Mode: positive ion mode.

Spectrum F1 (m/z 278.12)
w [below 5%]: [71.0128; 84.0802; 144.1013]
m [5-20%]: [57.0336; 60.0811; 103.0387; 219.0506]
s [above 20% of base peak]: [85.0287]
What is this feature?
Fragments with one fitting formula: 85.0287 C4H5O2+, 60.0811 C3H10N+, 57.0336 C3H5O+. Retention 11.1 min.

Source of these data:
Organism: Homo sapiens
Mass spectrometer: Q Exactive
Study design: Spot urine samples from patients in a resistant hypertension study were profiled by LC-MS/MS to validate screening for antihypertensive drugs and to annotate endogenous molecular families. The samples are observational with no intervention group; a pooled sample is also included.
Material: urine
Clinical group: resistant hypertension patients
Extract: chloroform/methanol/water (1:3:1)
Smoking: ExSmoker
Method: pHILIC, Q Exactive, positive mode MS/MS
Title: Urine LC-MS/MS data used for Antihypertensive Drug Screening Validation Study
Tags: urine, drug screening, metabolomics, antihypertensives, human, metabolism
